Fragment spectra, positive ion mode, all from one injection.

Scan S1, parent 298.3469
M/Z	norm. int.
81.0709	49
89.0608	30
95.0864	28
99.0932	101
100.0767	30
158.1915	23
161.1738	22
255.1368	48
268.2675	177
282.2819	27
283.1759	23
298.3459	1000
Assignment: Small ions: 158.1915 C10H24N+, 95.0864 C7H11+. Eluted at 4.2 min.

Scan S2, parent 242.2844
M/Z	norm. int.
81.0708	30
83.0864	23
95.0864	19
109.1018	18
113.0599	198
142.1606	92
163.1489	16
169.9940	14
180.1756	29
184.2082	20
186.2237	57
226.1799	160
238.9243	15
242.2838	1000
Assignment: Composition C16H36N+; not identified further. Eluted at 4.2 min.

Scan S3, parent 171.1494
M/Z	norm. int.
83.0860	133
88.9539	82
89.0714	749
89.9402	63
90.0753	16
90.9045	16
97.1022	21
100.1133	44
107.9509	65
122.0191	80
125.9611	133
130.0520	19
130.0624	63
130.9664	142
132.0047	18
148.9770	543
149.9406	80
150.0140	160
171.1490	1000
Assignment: Composition C9H19N2O+; not identified further. This scan alone may not settle the call. Eluted at 4.2 min.

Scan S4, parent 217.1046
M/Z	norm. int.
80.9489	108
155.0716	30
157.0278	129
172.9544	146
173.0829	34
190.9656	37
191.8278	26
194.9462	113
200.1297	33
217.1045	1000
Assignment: Reads as inorganic or metal-containing ion. Eluted at 4.2 min.

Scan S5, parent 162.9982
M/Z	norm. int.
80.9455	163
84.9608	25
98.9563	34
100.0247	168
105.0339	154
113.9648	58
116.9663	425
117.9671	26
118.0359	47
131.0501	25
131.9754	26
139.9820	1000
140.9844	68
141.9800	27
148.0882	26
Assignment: Reads as inorganic or metal-containing ion. Eluted at 4.2 min.

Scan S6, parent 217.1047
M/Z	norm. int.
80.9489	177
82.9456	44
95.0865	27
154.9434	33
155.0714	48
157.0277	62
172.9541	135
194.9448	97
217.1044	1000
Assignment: Reads as inorganic or metal-containing ion. Eluted at 4.3 min.

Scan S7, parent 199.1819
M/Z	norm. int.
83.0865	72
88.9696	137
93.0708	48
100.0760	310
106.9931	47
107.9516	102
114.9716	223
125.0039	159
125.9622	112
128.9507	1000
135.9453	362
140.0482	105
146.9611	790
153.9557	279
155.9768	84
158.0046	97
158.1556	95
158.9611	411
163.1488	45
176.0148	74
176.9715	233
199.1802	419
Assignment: Small ions: 100.0760 C5H10NO+, 83.0865 C6H11+. Eluted at 4.2 min.

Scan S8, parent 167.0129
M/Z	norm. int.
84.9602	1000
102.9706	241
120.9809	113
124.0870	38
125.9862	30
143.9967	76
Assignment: Reads as inorganic or metal-containing ion. Eluted at 4.2 min.

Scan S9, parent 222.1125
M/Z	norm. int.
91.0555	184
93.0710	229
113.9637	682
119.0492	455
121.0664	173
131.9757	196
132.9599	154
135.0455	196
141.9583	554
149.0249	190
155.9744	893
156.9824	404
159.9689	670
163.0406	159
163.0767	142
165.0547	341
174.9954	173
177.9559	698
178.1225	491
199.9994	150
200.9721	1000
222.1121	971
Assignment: Composition C12H16NO3+; not identified further. This scan alone may not settle the call. Some main peaks are unassigned, so the spectrum may be mixed. Eluted at 4.2 min.

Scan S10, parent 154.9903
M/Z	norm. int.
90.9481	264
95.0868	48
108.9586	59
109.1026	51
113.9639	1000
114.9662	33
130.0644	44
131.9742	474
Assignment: Reads as inorganic or metal-containing ion. Eluted at 4.2 min.

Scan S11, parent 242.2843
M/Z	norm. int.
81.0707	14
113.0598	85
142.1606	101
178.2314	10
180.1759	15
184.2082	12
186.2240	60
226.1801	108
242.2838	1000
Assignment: Composition C16H36N+; not identified further. This scan alone may not settle the call. Eluted at 4.1 min.

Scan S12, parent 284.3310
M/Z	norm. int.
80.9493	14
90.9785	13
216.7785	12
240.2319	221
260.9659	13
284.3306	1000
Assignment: Ion formula probably C19H42N+. Eluted at 4.2 min.

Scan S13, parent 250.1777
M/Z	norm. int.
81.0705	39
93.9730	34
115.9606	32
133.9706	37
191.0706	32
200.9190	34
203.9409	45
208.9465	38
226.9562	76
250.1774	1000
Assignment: Composition C13H25NNaO2+; not identified further. Another ion of the same compound would help confirm this. Eluted at 4.2 min.

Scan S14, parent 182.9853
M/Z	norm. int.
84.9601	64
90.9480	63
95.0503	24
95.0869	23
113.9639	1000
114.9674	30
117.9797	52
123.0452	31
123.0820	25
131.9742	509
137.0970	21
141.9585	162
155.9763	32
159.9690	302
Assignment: Reads as inorganic or metal-containing ion. Eluted at 4.2 min.

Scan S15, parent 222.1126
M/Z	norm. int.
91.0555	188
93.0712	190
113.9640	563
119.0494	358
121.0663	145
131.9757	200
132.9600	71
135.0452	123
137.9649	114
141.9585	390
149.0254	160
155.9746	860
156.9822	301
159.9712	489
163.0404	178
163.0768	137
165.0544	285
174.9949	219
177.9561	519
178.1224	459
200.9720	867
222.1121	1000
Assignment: Composition C12H16NO3+; not identified further. This scan alone may not settle the call. Some main peaks are unassigned, so the spectrum may be mixed. Eluted at 4.3 min.

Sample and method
Source given for the study: environmental samples
Instrument: Q Exactive
Extract: 50% ethanol swab
Material: surface swab
Setting: roommates apartment
Dataset: MS Human Habitat Group 4
